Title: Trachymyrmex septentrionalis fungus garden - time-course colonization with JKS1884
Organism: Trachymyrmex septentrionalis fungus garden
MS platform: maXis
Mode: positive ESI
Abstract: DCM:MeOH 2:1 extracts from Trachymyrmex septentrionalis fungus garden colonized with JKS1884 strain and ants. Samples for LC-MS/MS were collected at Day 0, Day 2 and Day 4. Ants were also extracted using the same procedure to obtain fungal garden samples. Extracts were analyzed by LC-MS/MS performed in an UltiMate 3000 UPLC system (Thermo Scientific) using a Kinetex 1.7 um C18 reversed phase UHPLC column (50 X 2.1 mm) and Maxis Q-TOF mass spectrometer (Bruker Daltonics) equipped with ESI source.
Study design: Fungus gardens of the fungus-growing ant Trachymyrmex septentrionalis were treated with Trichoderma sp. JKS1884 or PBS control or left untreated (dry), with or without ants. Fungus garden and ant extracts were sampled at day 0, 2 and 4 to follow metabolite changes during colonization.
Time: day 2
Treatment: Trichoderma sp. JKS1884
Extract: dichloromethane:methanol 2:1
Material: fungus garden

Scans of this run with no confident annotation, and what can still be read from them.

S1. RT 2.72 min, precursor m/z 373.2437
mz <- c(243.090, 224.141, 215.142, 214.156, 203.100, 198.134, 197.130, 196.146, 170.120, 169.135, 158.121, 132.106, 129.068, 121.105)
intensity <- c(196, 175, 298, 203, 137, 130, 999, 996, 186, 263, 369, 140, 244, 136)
label <- c(NA, "C11H18N3O2+", NA, "C10H20N3O2+", NA, NA, "C10H17N2O2+", "C10H18N3O+", NA, "C9H17N2O+", NA, NA, NA, NA)
Best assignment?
Best ion formula, uncertain: C17H33N4O5+.
Possible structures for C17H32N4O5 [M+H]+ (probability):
  Gln-Ile-Leu, CCC(C)C(NC(=O)C(N)CCC(N)=O)C(=O)NC(CC(C)C)C(=O)O 7%
  Gln-Ile-Ile, CCC(C)C(NC(=O)C(NC(=O)C(N)CCC(N)=O)C(C)CC)C(=O)O 4%
  not listed 89%

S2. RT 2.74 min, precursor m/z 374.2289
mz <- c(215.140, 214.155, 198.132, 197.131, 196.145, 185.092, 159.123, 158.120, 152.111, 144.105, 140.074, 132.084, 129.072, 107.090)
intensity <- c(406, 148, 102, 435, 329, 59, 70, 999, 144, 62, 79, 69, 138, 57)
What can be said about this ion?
Best ion formula, uncertain: C17H32N3O6+. A better scan would help confirm this. Some main peaks are unassigned, so the spectrum may be mixed.

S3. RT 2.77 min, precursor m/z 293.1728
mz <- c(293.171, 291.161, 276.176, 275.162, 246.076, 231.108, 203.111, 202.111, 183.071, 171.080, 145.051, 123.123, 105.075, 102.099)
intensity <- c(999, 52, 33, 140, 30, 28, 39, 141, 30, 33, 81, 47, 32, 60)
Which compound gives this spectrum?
Neutral losses: C3H9NO2 to 202.111.

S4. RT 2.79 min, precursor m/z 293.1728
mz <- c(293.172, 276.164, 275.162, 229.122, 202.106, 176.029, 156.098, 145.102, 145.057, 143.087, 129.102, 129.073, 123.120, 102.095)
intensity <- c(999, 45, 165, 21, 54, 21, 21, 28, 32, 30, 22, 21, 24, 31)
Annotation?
Not annotated.

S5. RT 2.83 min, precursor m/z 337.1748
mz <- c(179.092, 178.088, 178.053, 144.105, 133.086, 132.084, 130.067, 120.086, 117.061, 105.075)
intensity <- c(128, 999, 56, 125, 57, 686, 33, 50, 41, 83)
label <- c(NA, "C10H12NO2+", NA, NA, NA, NA, NA, NA, NA, NA)
What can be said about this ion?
Ion C17H25N2O5+, likely [M+H]+ of C17H24N2O5; structure open. Class: Carboxylic acids and derivatives. A better scan would help confirm this.
Possible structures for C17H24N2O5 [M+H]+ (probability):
  CC(C)CC(NC(=O)C(Cc1ccccc1)NCC(=O)O)C(=O)O 31%
  not listed 69%

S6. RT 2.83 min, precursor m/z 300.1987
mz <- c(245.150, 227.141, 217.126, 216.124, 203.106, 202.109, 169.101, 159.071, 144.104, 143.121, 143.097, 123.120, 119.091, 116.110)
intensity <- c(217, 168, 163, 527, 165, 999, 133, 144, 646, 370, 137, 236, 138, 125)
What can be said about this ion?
No annotation.

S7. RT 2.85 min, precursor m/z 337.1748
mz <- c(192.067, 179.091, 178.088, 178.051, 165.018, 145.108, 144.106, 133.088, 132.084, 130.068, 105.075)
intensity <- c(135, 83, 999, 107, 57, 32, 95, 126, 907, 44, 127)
label <- c("C10H10NO3+", NA, "C10H12NO2+", "C9H8NO3+", "C8H5O4+", NA, NA, NA, NA, NA, NA)
What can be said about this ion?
Ion C17H25N2O5+, likely [M+H]+ of C17H24N2O5; structure open. Class: Carboxylic acids and derivatives. A better scan would help confirm this.
Possible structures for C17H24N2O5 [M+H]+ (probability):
  CC(C)CC(NC(=O)C(Cc1ccccc1)NCC(=O)O)C(=O)O 31%
  not listed 69%

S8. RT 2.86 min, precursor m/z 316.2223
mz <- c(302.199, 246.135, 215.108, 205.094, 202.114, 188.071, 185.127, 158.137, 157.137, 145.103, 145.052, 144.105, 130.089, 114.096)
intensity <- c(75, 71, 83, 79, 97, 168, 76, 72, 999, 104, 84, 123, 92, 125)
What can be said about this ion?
No annotation.

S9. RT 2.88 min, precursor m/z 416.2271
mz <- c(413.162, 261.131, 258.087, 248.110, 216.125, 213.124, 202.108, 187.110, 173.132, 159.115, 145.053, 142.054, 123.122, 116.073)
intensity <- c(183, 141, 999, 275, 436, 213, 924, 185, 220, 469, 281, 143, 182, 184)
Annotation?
The ion is C20H34NO8+. A better scan would help confirm this. Some main peaks are unassigned, so the spectrum may be mixed.

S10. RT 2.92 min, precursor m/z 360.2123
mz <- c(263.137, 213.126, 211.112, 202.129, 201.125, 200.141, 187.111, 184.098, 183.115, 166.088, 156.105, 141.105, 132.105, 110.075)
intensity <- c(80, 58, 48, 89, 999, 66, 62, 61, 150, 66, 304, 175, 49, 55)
label <- c(NA, "C10H17N2O3+", "C15H15O+", NA, "C9H17N2O3+", "C9H18N3O2+", NA, "C9H14NO3+", NA, NA, NA, NA, NA, NA)
What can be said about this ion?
Ion C16H30N3O6+, likely [M+H]+ of C16H29N3O6; structure open.

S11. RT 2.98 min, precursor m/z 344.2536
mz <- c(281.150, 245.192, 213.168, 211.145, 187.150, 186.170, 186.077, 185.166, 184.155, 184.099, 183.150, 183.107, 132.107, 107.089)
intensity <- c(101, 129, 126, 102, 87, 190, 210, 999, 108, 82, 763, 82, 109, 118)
label <- c(NA, "C15H23N3+•", NA, "C11H19N2O2+", "C14H19+", NA, "C8H12NO4+", "C10H21N2O+", NA, NA, "C10H19N2O+", NA, NA, NA)
What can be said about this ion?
Ion C17H34N3O4+, likely [M+H]+ of C17H33N3O4; structure open.
Possible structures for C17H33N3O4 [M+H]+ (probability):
  Val-Ile-Ile, CCC(C)C(NC(=O)C(NC(=O)C(N)C(C)C)C(C)CC)C(=O)O 29%
  Val-Leu-Ile, CCC(C)C(NC(=O)C(CC(C)C)NC(=O)C(N)C(C)C)C(=O)O 13%
  Val-Ile-Leu, CCC(C)C(NC(=O)C(N)C(C)C)C(=O)NC(CC(C)C)C(=O)O 5%
  not listed 53%

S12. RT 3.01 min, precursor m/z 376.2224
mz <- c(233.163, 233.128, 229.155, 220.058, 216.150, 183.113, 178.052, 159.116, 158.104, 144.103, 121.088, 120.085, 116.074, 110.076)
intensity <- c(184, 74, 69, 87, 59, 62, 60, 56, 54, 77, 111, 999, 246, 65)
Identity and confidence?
Ion C20H30N3O4+, likely [M+H]+ of C20H29N3O4; structure open. Some main peaks are unassigned, so the spectrum may be mixed.

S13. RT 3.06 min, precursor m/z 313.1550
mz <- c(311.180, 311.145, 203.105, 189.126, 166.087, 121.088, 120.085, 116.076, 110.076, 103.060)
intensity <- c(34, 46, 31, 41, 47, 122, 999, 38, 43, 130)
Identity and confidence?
Tentatively Phe-Phe, NC(Cc1ccccc1)C(=O)NC(Cc1ccccc1)C(=O)O or a related isomer (C18H20N2O3, [M+H]+). Some main peaks are unassigned, so the spectrum may be mixed.

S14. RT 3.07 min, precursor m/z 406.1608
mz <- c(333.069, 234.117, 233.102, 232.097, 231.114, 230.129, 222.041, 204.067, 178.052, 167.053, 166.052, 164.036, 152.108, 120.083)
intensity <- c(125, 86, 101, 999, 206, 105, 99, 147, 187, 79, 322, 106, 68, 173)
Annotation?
Neutral losses: C6H8O6 to 230.129. Low-mass fragments fit 152.108 C9H14NO+.

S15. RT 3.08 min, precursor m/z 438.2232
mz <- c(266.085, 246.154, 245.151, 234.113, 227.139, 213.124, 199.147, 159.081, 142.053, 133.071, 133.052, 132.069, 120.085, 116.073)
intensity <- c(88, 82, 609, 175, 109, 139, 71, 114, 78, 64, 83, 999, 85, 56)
label <- c(NA, NA, "C11H21N2O4+", "C13H16NO3+", "C11H19N2O3+", "C10H17N2O3+", NA, "C11H11O+", NA, NA, NA, "C8H8N2+•", NA, NA)
What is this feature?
Ion C21H32N3O7+, likely [M+H]+ of C21H31N3O7; structure open.

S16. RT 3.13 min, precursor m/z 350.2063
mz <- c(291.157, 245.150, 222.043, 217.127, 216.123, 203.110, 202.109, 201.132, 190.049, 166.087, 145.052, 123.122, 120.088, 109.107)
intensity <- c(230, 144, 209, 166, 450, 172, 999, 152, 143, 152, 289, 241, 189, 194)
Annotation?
Best ion formula, uncertain: C18H28N3O4+. A better scan would help confirm this.

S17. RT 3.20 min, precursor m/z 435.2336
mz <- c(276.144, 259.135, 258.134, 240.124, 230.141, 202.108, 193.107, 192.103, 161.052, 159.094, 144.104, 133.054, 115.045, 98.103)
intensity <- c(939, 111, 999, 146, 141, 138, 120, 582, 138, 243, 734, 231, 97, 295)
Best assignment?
No annotation.

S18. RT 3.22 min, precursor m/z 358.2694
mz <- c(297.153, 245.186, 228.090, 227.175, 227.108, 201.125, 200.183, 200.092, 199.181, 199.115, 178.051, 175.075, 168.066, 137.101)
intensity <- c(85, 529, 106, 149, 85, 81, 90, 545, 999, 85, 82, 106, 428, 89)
label <- c(NA, "C12H25N2O3+", NA, "C12H23N2O2+", NA, "C9H17N2O3+", NA, "C9H14NO4+", "C11H23N2O+", NA, "C9H8NO3+", NA, "C8H10NO3+", NA)
Annotation?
Best ion formula, uncertain: C18H36N3O4+.
Possible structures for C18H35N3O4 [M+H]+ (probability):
  Leu-leu-leu, CC(C)CC(N)C(=O)NC(CC(C)C)C(=O)NC(CC(C)C)C(=O)O 19%
  Ile-Ile-Ile, CCC(C)C(N)C(=O)NC(C(=O)NC(C(=O)O)C(C)CC)C(C)CC 7%
  Leu-Ile-Ile, CCC(C)C(NC(=O)C(NC(=O)C(N)CC(C)C)C(C)CC)C(=O)O 5%
  Ile-Leu-Leu, CCC(C)C(N)C(=O)NC(CC(C)C)C(=O)NC(CC(C)C)C(=O)O 4%
  Ile-Leu-Ile, CCC(C)C(N)C(=O)NC(CC(C)C)C(=O)NC(C(=O)O)C(C)CC 4%
  not listed 61%

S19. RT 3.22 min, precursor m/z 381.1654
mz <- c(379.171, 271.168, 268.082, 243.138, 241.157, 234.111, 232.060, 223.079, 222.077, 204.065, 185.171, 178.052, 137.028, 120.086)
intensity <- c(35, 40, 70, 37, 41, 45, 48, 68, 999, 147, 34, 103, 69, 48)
label <- c(NA, NA, "C12H14NO6+", NA, "C12H21N2O3+", NA, "C12H10NO4+", NA, "C11H12NO4+", NA, NA, NA, NA, NA)
Annotation?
Ion C18H25N2O7+, likely [M+H]+ of C18H24N2O7; structure open. Class: Carboxylic acids and derivatives.

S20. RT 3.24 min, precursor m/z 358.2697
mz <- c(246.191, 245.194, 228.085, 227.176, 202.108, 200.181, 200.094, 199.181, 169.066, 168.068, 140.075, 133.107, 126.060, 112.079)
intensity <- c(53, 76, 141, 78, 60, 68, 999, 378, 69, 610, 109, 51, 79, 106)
label <- c(NA, NA, NA, "C12H23N2O2+", "C9H16NO4+", NA, "C9H14NO4+", "C11H23N2O+", "C12H9O+", "C8H10NO3+", NA, NA, NA, NA)
Annotation?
Best ion formula, uncertain: C18H36N3O4+. A better scan would help confirm this.
Possible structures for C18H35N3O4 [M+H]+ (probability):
  Leu-leu-leu, CC(C)CC(N)C(=O)NC(CC(C)C)C(=O)NC(CC(C)C)C(=O)O 24%
  Ile-Ile-Ile, CCC(C)C(N)C(=O)NC(C(=O)NC(C(=O)O)C(C)CC)C(C)CC 10%
  Leu-Leu-Ile, CCC(C)C(NC(=O)C(CC(C)C)NC(=O)C(N)CC(C)C)C(=O)O 4%
  Leu-Ile-Ile, CCC(C)C(NC(=O)C(NC(=O)C(N)CC(C)C)C(C)CC)C(=O)O 3%
  not listed 59%

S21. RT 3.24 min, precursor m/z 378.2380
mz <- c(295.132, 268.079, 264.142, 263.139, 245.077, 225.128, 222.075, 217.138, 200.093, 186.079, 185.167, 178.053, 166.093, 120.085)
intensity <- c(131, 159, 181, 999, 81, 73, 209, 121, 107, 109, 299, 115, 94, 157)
label <- c(NA, NA, NA, "C14H19N2O3+", NA, NA, NA, NA, "C9H14NO4+", "C11H10N2O+•", NA, NA, NA, NA)
Which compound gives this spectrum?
Best ion formula, uncertain: C20H32N3O4+.

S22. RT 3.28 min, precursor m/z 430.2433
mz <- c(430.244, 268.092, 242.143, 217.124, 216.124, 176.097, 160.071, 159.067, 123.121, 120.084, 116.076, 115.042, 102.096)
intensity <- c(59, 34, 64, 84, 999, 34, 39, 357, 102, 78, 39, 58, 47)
label <- c("C21H36NO8+ precursor", NA, NA, "C14H17O2+", "C10H18NO4+", NA, NA, NA, NA, NA, NA, NA, NA)
What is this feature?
[M+H]+ of C21H35NO8; best candidate, uncertain: COC(=O)CCC(=O)OCCN1C(C)(C)CC(OC(=O)CCC(=O)OC)CC1(C)C. A better scan would help confirm this.
Possible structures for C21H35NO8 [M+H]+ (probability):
  COC(=O)CCC(=O)OCCN1C(C)(C)CC(OC(=O)CCC(=O)OC)CC1(C)C 55%
  not listed 45%

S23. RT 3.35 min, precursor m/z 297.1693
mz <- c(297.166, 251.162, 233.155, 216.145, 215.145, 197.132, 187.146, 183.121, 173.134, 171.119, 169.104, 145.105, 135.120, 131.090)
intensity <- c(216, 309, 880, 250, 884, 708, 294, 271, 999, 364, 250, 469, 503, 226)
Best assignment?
The ion is C16H25O5+. A better scan would help confirm this.

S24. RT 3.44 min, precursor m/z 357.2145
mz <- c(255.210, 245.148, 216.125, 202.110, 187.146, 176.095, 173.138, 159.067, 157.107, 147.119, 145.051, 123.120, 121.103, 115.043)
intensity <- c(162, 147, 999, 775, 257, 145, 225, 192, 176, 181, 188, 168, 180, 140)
label <- c("C14H27N2O2+", NA, "C10H18NO4+", "C9H16NO4+", "C9H19N2O2+", "C10H12N2O+•", NA, "C8H7N4+", NA, NA, NA, NA, "C9H13+", NA)
Identity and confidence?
Best ion formula, uncertain: C16H29N4O5+. The call may need more than this one scan.
Possible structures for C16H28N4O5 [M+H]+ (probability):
  CC(C)CC(NC(=O)C(C)NC(=O)CNC(=O)C1CCCN1)C(=O)O (in silico) 8%
  CCC(C)C(NC(=O)C(C)NC(=O)CNC(=O)C1CCCN1)C(=O)O (in silico) 4%
  not listed 88%

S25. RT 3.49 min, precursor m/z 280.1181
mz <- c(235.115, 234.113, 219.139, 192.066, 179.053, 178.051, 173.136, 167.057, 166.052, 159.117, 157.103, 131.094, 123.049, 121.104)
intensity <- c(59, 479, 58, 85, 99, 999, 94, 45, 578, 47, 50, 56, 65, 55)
label <- c(NA, "C13H16NO3+ (CH2O2 lost)", NA, "C10H10NO3+ (C4H8O2 lost)", NA, "C9H8NO3+", NA, NA, NA, "C12H15+", NA, NA, NA, NA)
What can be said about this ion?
Best ion formula, uncertain: C14H18NO5+. A better scan would help confirm this.

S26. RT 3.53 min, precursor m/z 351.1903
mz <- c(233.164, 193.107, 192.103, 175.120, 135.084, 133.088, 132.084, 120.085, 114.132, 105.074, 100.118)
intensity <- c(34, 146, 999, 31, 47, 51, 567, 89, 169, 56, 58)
label <- c(NA, NA, "C11H14NO2+", NA, NA, NA, NA, NA, NA, NA, NA)
Annotation?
Best ion formula, uncertain: C18H27N2O5+. A better scan would help confirm this.

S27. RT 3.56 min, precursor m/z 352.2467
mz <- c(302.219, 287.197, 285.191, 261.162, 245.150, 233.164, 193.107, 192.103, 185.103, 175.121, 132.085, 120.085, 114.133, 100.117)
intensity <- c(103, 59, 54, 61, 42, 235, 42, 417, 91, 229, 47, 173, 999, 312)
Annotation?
Best ion formula, uncertain: C20H34NO4+. A better scan would help confirm this. Some main peaks are unassigned, so the spectrum may be mixed.

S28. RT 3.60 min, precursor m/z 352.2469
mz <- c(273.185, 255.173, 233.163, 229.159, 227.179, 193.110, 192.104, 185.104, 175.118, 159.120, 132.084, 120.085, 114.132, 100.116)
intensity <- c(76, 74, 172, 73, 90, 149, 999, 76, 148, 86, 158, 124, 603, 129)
label <- c("C18H25O2+ (C2H9NO2 lost)", NA, NA, NA, "C17H23+", "C11H15NO2+•", "C11H14NO2+", NA, NA, NA, NA, NA, NA, NA)
Best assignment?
The ion is C20H34NO4+. A better scan would help confirm this.

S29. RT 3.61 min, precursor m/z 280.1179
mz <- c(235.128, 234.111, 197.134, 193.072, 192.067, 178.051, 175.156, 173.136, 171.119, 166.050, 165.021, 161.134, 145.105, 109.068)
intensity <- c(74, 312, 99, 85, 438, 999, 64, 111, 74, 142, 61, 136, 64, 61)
label <- c(NA, NA, NA, NA, "C10H10NO3+ (C4H8O2 lost)", "C9H8NO3+", NA, NA, "C13H15+", "C8H8NO3+", NA, NA, NA, NA)
Annotation?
Ion C14H18NO5+, likely [M+H]+ of C14H17NO5; structure open.
